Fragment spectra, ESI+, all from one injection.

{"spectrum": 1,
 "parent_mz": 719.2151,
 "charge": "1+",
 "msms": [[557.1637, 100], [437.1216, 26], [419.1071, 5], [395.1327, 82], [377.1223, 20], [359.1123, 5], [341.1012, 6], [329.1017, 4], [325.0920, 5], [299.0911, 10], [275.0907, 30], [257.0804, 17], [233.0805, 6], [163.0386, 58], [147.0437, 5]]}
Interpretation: Mass differences fit C6H10O5 to 557.1637. Main product ions: 257.0804 C15H13O4+, 163.0386 C9H7O3+. Best ion formula, uncertain: C32H40NaO17+. It comes off at 247 s.

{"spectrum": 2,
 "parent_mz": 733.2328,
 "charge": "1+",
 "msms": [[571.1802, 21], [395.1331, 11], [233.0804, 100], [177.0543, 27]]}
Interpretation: Mass differences fit C6H10O5 to 571.1802. Likely formula C35H40O17 ([M+H]+, ion C35H41O17+). It comes off at 284 s.

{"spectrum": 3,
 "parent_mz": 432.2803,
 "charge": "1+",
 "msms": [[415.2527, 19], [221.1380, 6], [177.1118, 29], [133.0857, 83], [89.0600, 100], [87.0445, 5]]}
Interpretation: Mass differences fit NH3 to 415.2527. Likely Nonaethylene glycol, OCCOCCOCCOCCOCCOCCOCCOCCOCCO (C18H38O10, [M+NH4]+). Likely class: Organooxygen compounds. It comes off at 234 s.
Structure candidates for C18H38O10 [M+NH4]+, most likely first: Nonaethylene glycol, OCCOCCOCCOCCOCCOCCOCCOCCOCCO 0.88; none of these 0.12

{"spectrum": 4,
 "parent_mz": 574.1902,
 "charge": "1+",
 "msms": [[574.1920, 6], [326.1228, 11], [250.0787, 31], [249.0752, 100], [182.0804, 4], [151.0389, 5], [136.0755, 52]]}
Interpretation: Candidate ion formulas, none certain: C21H37NO15P+, score 0.41; C26H33NNaO12+, score 0.26; C28H32NO12+, score 0.21. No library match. It comes off at 250 s.

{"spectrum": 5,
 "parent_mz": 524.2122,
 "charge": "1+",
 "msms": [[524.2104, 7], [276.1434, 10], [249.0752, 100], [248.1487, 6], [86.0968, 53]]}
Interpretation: Best ion formula, uncertain: C25H34NO11+. A better scan would help confirm this. It comes off at 259 s.

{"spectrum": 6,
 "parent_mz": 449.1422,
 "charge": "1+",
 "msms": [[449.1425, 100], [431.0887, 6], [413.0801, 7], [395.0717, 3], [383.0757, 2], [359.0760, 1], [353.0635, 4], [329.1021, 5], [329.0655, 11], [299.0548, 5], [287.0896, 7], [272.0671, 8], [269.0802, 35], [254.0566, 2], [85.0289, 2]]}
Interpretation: Mass differences fit C6H10O5 to 287.0896, C6H12O6 to 269.0802. Ion formula C20H26NaO10+; adduct and structure open. Another ion of the same compound would help confirm this. It comes off at 253 s.

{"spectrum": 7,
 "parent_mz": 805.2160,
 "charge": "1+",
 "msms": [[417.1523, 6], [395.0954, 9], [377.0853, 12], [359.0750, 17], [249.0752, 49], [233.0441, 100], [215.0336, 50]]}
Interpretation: Best ion formula, uncertain: C37H41O20+. It comes off at 277 s.

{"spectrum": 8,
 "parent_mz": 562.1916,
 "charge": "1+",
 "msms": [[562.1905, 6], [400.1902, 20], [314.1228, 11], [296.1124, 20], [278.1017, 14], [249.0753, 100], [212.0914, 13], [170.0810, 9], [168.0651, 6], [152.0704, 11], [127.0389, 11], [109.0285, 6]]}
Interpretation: Best ion formula, uncertain: C27H32NO12+. It comes off at 288 s.

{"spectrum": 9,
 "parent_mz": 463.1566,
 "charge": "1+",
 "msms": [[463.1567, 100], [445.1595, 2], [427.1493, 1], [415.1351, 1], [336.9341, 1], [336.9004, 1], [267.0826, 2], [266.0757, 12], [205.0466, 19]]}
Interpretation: Fragment formulas: 415.1351 C20H24NaO8+, 205.0466 C9H10NaO4+. Tentatively COc1cc(C(O)C(CO)Oc2c(OC)cc(C(O)C(O)CO)cc2OC)ccc1O (C21H28O10, [M+Na]+). It comes off at 214 s.
Structure candidates for C21H28O10 [M+Na]+, most likely first: COc1cc(C(O)C(CO)Oc2c(OC)cc(C(O)C(O)CO)cc2OC)ccc1O 0.59; none of these 0.41

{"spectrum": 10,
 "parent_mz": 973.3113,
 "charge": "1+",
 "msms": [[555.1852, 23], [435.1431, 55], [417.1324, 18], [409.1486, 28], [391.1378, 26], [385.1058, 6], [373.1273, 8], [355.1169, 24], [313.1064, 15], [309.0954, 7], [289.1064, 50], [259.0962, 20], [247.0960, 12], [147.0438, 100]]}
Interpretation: Likely formula C50H52O20 ([M+H]+, ion C50H53O20+). It comes off at 289 s.

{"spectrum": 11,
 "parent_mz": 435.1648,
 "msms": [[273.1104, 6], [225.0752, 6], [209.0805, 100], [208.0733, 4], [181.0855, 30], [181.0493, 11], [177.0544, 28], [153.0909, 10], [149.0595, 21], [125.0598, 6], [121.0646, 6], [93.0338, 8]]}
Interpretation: Likely formula C22H26O9 ([M+H]+, ion C22H27O9+). It comes off at 274 s.

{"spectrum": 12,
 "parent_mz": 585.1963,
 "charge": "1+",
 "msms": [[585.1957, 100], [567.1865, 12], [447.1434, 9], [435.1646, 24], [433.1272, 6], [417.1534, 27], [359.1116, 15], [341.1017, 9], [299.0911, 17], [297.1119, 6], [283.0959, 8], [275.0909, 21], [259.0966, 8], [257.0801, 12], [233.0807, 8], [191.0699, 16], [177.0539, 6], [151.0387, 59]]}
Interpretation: Mass differences fit H2O to 567.1865. Best ion formula, uncertain: C30H33O12+. It comes off at 288 s.

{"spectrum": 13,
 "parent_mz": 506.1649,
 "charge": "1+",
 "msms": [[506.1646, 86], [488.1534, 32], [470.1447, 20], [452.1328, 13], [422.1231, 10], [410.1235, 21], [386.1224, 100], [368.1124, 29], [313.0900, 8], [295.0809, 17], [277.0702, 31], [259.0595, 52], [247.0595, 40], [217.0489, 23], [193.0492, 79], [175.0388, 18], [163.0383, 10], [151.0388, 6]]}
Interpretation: Mass differences fit H2O to 488.1534, 2 H2O to 470.1447, 3 H2O to 452.1328. Likely formula C24H27NO11 ([M+H]+, ion C24H28NO11+). It comes off at 228 s.

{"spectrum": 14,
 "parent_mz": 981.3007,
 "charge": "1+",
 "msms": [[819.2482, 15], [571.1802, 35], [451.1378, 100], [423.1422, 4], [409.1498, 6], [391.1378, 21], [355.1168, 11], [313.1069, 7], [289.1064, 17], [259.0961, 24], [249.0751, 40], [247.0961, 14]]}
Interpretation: Mass differences fit C6H10O5 to 819.2482. Best ion formula, uncertain: C48H53O22+. It comes off at 290 s.

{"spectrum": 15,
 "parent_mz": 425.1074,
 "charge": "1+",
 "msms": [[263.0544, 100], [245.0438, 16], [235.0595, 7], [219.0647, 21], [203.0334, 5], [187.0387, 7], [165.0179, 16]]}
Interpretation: Mass differences fit C6H10O5 to 263.0544, C6H12O6 to 245.0438. Best ion formula, uncertain: C17H22NaO11+. A better scan would help confirm this. It comes off at 231 s.

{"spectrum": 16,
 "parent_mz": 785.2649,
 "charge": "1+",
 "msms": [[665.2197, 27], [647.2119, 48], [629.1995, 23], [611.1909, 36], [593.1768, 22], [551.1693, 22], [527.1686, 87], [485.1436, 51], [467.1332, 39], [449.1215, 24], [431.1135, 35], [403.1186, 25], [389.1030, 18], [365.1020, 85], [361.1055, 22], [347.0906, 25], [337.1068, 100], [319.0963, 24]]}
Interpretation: Best ion formula, uncertain: C39H45O17+. It comes off at 279 s.

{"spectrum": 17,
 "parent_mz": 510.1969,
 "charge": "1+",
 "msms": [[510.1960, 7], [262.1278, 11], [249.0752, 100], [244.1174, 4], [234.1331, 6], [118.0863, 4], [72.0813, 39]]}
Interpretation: Peaks explained: 249.0752 C13H13O5+, 72.0813 C4H10N+. Best ion formula, uncertain: C24H32NO11+. It comes off at 238 s.

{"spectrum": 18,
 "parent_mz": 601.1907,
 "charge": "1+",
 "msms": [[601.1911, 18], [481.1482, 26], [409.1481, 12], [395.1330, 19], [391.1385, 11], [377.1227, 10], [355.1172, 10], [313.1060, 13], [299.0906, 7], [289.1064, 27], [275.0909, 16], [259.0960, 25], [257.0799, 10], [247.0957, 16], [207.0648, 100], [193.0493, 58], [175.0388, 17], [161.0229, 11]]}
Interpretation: Best ion formula, uncertain: C30H33O13+. A better scan would help confirm this. It comes off at 290 s.

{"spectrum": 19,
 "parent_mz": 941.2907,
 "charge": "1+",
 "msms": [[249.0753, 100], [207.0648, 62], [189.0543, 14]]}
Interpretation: Fragments: 249.0753 C13H13O5+, 207.0648 C11H11O4+, 189.0543 C11H9O3+. Best ion formula, uncertain: C42H53O24+. It comes off at 247 s.

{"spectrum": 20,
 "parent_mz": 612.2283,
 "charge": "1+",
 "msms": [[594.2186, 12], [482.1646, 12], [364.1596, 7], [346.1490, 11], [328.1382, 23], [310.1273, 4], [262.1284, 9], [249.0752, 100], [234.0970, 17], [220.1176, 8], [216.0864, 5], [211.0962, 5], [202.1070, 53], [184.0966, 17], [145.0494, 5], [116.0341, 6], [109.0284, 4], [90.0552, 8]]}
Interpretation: Mass differences fit H2O to 594.2186. Likely formula C28H37NO14 ([M+H]+, ion C28H38NO14+). It comes off at 286 s.

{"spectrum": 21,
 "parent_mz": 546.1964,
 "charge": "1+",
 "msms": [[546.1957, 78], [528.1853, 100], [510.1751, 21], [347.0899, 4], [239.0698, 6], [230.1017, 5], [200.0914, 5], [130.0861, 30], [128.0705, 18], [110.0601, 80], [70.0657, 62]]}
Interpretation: Mass differences fit H2O to 528.1853, 2 H2O to 510.1751. Peaks explained: 528.1853 C27H30NO10+, 510.1751 C27H28NO9+, 130.0861 C6H12NO2+, 128.0705 C6H10NO2+, 110.0601 C6H8NO+, 70.0657 C4H8N+. Likely formula C27H31NO11 ([M+H]+, ion C27H32NO11+). It comes off at 249 s.

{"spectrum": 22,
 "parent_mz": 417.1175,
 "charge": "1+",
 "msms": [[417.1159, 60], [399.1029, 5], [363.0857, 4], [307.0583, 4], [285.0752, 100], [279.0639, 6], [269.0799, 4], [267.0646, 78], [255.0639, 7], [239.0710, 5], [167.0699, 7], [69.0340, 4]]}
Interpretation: Mass differences fit C5H8O4 to 285.0752. Peaks explained: 285.0752 C16H13O5+, 267.0646 C16H11O4+. Likely formula C21H20O9 ([M+H]+, ion C21H21O9+). It comes off at 282 s.

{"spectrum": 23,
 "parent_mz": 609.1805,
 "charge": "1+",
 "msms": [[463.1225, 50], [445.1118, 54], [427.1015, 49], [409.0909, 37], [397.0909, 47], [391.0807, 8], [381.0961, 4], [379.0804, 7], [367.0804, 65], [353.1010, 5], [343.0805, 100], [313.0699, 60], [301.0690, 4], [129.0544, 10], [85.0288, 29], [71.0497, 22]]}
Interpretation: Mass differences fit C6H10O4 to 463.1225. Assigned ions: 367.0804 C20H15O7+, 343.0805 C18H15O7+. Tentatively COc1cc(-c2cc(=O)c3c(O)c(C4OC(CO)C(O)C(O)C4OC4OC(C)C(O)C(O)C4O)c(O)cc3o2)ccc1O or a related isomer (C28H32O15, [M+H]+). Likely class: Flavonoids. It comes off at 261 s.
Structure candidates for C28H32O15 [M+H]+, most likely first: COc1cc(-c2cc(=O)c3c(O)c(C4OC(CO)C(O)C(O)C4OC4OC(C)C(O)C(O)C4O)c(O)cc3o2)ccc1O 0.08; COc1ccc(-c2cc(=O)c3c(O)c(C4OC(CO)C(O)C(O)C4OC4OC(C)C(O)C(O)C4O)c(O)cc3o2)cc1O (in silico) 0.05; COc1cc2oc(-c3ccc(O)c(O)c3)cc(=O)c2c(O)c1C1OC(CO)C(O)C(O)C1OC1OC(C)C(O)C(O)C1O 0.03; none of these 0.84

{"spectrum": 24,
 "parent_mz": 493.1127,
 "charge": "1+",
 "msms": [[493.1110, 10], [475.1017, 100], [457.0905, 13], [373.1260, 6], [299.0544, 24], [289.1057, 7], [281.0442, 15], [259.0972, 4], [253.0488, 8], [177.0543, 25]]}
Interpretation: Mass differences fit H2O to 475.1017, 2 H2O to 457.0905. Likely formula C26H20O10 ([M+H]+, ion C26H21O10+). It comes off at 275 s.

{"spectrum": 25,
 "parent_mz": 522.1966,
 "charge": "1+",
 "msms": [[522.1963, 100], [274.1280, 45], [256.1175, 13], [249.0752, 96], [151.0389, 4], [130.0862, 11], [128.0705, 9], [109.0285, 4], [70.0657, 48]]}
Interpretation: Ion formula C25H32NO11+; adduct and structure open. A better scan would help confirm this. It comes off at 246 s.

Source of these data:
Source: Aloe camperi
Mass spectrometer: Orbitrap Fusion
Study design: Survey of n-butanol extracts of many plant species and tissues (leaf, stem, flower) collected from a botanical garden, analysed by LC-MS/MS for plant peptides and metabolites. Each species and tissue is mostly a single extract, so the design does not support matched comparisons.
Setting: botanical garden, adult live plants
Material: stem
Title: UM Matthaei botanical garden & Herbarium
